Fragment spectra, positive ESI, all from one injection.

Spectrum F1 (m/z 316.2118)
**Large (above 40% of base peak)** 216.1233 [C10H18NO4+], 316.2119 [C16H30NO5+ precursor]
**Medium (10-40%)** 159.0653 [C7H11O4+], 176.0925 [C7H14NO4+]
**Small (below 10%)** 99.0439 [C5H7O2+]
What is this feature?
Tentatively COC(=O)CCC(=O)OCCN1C(C)(C)CC(O)CC1(C)C (C16H29NO5, [M+H]+). Confidence 0.65. Eluted at 1.5 min.
Structure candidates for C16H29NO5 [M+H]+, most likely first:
- 0.65 COC(=O)CCC(=O)OCCN1C(C)(C)CC(O)CC1(C)C
- 0.06 C=C(CC(=O)OC)OOCCN1C(C)(C)CC(O)CC1(C)C
- 0.03 COC(=O)CCC(=O)OCCN1C(C)(C)CCC(O)C1(C)C
- 0.26 none of these

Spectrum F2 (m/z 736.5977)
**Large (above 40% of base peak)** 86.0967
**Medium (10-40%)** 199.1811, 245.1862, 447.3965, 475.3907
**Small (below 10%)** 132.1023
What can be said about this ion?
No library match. No formula scored well. Fragments with one fitting formula: 132.1023 C6H14NO2+, 86.0967 C5H12N+. Eluted at 6.1 min.

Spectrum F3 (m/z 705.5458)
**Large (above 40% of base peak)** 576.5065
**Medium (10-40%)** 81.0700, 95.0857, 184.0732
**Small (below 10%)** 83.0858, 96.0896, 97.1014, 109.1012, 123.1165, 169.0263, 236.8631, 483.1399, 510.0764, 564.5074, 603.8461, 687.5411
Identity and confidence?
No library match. No formula scored well. Fragments with one fitting formula: 109.1012 C8H13+, 97.1014 C7H13+, 95.0857 C7H11+, 83.0858 C6H11+, 81.0700 C6H9+. Eluted at 5.2 min.

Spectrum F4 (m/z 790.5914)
**Large (above 40% of base peak)** 117.0911 [C6H13O2+], 175.1331 [C9H19O3+]
**Medium (10-40%)** 115.0754 [C6H11O2+]
**Small (below 10%)** 97.0868, 184.0737, 233.1745 [C12H25O4+], 489.1079
What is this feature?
[M+NH4]+ of C39H80O14, probably CC(O)COC(C)COC(C)COC(C)COC(C)COC(C)COC(C)COC(C)COC(C)COC(C)COC(C)COC(C)COC(C)CO. Likely class: Organooxygen compounds. Confidence 0.74. Eluted at 5.0 min.
Structure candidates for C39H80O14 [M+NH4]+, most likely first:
- 0.74 CC(O)COC(C)COC(C)COC(C)COC(C)COC(C)COC(C)COC(C)COC(C)COC(C)COC(C)COC(C)COC(C)CO
- 0.26 none of these

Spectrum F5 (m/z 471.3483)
**Large (above 40% of base peak)** 471.3477 [C30H47O4+ precursor]
**Medium (10-40%)** 189.1638 [C14H21+], 425.3413 [C29H45O2+]
**Small (below 10%)** 81.0701 [C6H9+], 93.0703 [C7H9+], 95.0855 [C7H11+], 105.0702 [C8H9+], 107.0857 [C8H11+], 109.1011 [C8H13+], 119.0858 [C9H11+], 121.1012 [C9H13+], 123.1166 [C9H15+], 133.1010 [C10H13+], 134.9822, 135.1172 [C10H15+], 137.1324 [C10H17+], 145.1016 [C11H13+], 161.1325 [C12H17+], 163.1486 [C12H19+], 173.1333 [C13H17+], 175.1483 [C13H19+], 177.1636 [C13H21+], 187.1492 [C14H19+], 191.1799 [C14H23+], 199.1483 [C15H19+], 201.1637 [C15H21+], 217.1590 [C15H21O+], 219.1738 [C15H23O+], 235.1695 [C15H23O2+], 271.2060 [C19H27O+], 275.0186, 317.2112 [C20H29O3+], 338.1293, 394.1568, 407.3335, 426.1848
Identity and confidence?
[M+H]+ of C30H46O4, probably enoxolone, CC1(C(=O)O)CCC2(C)CCC3(C)C(=CC(=O)C4C5(C)CCC(O)C(C)(C)C5CCC43C)C2C1. Confidence 0.85. Eluted at 5.2 min.
Structure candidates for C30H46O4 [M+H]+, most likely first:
- 0.85 enoxolone, CC1(C(=O)O)CCC2(C)CCC3(C)C(=CC(=O)C4C5(C)CCC(O)C(C)(C)C5CCC43C)C2C1
- 0.15 none of these

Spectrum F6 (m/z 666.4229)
**Large (above 40% of base peak)** 327.2314 [C22H31O2+], 369.2429 [C24H33O3+], 469.3320 [C30H45O4+]
**Medium (10-40%)** 109.1015 [C8H13+], 191.1428 [C13H19O+], 195.1380 [C12H19O2+], 339.2320 [C23H31O2+], 351.2323 [C24H31O2+], 387.2544 [C24H35O4+], 439.3215 [C29H43O3+], 451.3231
**Small (below 10%)** 83.0857 [C6H11+], 121.1015 [C9H13+], 123.0808 [C8H11O+], 133.1011 [C10H13+], 149.0965 [C10H13O+], 151.1113 [C10H15O+], 159.1167 [C12H15+], 171.1169 [C13H15+], 173.1330 [C13H17+], 177.1275 [C12H17O+], 187.1470, 217.1588 [C15H21O+], 219.1390 [C14H19O2+], 239.1450, 243.1744 [C17H23O+], 269.1887, 299.2364 [C21H31O+], 333.2258, 487.3399, 560.4235, 610.8854
What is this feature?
Ion C36H60NO10+, likely [M+NH4]+ of C36H56O10; structure open. Confidence 0.89. Eluted at 3.8 min.

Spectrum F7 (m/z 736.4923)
**Large (above 40% of base peak)** 595.4717
**Medium (10-40%)** 79.0545 [C6H7+], 81.0701 [C6H9+], 93.0700 [C7H9+], 121.1012 [C9H13+], 304.2620
**Small (below 10%)** 91.0548 [C7H7+], 95.0858 [C7H11+], 107.0857 [C8H11+], 119.0858 [C9H11+], 147.1171 [C11H15+], 149.1324 [C11H17+], 159.1173 [C12H15+], 164.0087, 184.0738 [C5H15NO4P+], 236.1512, 547.4720 [C35H63O4+], 593.9106
Which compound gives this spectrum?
Ion formula C41H71NO8P+; adduct and structure open. Confidence 1.00. Eluted at 5.3 min.

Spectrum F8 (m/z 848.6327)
**Large (above 40% of base peak)** 117.0912 [C6H13O2+]
**Medium (10-40%)** 115.0755 [C6H11O2+], 175.1333 [C9H19O3+]
**Small (below 10%)** 86.0967, 101.0958 [C6H13O+], 158.8842, 233.1745 [C12H25O4+], 789.3542
Best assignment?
[M+NH4]+ of C42H86O15, probably CC(O)COC(C)COC(C)COC(C)COC(C)COC(C)COC(C)COC(C)COC(C)COC(C)COC(C)COC(C)COC(C)COC(C)CO. Likely class: Organooxygen compounds. Confidence 0.76. Eluted at 5.2 min.
Structure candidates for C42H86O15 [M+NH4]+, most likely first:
- 0.76 CC(O)COC(C)COC(C)COC(C)COC(C)COC(C)COC(C)COC(C)COC(C)COC(C)COC(C)COC(C)COC(C)COC(C)CO
- 0.24 none of these

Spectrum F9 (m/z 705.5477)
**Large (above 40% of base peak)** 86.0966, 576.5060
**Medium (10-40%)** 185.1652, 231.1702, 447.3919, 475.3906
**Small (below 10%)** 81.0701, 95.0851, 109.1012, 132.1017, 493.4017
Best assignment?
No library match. No formula scored well. Mass differences fit C5H7NO3 to 576.5060. Fragments with one fitting formula: 95.0851 C7H11+, 86.0966 C5H12N+, 81.0701 C6H9+. Eluted at 6.0 min.

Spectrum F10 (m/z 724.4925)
**Large (above 40% of base peak)** 595.4730
**Medium (10-40%)** 79.0545 [C6H7+], 81.0703 [C6H9+], 93.0702 [C7H9+], 95.0858 [C7H11+], 107.0854 [C8H11+], 121.1016 [C9H13+], 135.1171 [C10H15+]
**Small (below 10%)** 105.0704 [C8H9+], 119.0858 [C9H11+], 131.0860 [C10H11+], 147.1169 [C11H15+], 169.0259
Identity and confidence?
Best ion formula, uncertain: C38H72NNaO8P+. Another ion of the same compound would help confirm this. Confidence 0.88. Eluted at 6.5 min.

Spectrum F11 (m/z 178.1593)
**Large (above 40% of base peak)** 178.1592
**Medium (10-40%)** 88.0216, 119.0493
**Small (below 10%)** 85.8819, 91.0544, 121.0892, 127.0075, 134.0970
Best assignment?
Best ion formula, uncertain: C12H20N+. Eluted at 3.2 min.

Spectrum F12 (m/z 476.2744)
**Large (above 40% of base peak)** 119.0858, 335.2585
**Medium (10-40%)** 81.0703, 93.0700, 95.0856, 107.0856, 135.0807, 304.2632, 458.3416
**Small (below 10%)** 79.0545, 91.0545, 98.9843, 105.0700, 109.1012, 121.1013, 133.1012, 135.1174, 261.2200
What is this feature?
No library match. Ranked ion formulas (unconfirmed): C21H44NNaO7P+ 0.24; C23H39N3NaO6+ 0.16. Fragments with one fitting formula: 135.0807 C9H11O+, 121.1013 C9H13+, 119.0858 C9H11+, 109.1012 C8H13+, 107.0856 C8H11+, 105.0700 C8H9+, 95.0856 C7H11+, 93.0700 C7H9+, 81.0703 C6H9+, 79.0545 C6H7+. Eluted at 4.8 min.

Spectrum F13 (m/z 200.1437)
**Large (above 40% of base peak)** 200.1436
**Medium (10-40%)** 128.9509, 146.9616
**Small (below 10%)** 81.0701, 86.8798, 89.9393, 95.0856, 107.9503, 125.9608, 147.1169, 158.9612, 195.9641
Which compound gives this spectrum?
Likely inorganic or metal-containing ion. Confidence 0.80. Eluted at 3.2 min.

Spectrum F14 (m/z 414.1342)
**Large (above 40% of base peak)** 107.0493 [C7H7O+], 162.0221 [C5H8NO3S+], 179.0488
**Medium (10-40%)** 76.0219 [C2H6NS+], 144.0114 [C5H6NO2S+], 233.0596, 308.0917 [C10H18N3O6S+]
**Small (below 10%)** 116.0167 [C4H6NOS+], 182.0636 [C9H12NOS+]
Which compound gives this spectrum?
Tentatively S-(4-Hydroxybenzyl)glutathione, NC(CCC(=O)NC(CSCc1ccc(O)cc1)C(=O)NCC(=O)O)C(=O)O or a related isomer (C17H23N3O7S, [M+H]+). Confidence 0.65. Eluted at 1.6 min.
Structure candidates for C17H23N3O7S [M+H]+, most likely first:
- 0.17 S-(4-Hydroxybenzyl)glutathione, NC(CCC(=O)NC(CSCc1ccc(O)cc1)C(=O)NCC(=O)O)C(=O)O
- 0.03 NC(CCC(=O)NC(CSCc1ccccc1O)C(=O)NCC(=O)O)C(=O)O
- 0.80 none of these

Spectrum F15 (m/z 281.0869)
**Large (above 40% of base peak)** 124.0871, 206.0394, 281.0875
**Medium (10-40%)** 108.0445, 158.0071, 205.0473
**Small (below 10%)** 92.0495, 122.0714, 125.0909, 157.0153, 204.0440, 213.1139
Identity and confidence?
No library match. No formula scored well. Fragments with one fitting formula: 124.0871 C6H10N3+, 108.0445 C6H6NO+. Eluted at 2.0 min.

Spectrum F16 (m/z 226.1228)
**Large (above 40% of base peak)** 91.0544 [C7H7+]
**Medium (10-40%)** 84.9600, 143.9970, 162.0076, 226.1230 [C15H16NO+ precursor]
**Small (below 10%)** 114.9562, 148.0756 [C9H10NO+], 161.9699, 181.1015 [C14H13+]
Best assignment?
Best ion formula, uncertain: C15H16NO+. Confidence 0.82. Eluted at 4.4 min.

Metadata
Organism: Cucumis melo
MS platform: Q Exactive
Study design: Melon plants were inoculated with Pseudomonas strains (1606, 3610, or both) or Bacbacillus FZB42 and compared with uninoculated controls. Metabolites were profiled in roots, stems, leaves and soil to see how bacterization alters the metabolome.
Material: root
Treatment: Pseudomonas 1606
Study: bacterized plants
Keywords: Bacterized plants
MassIVE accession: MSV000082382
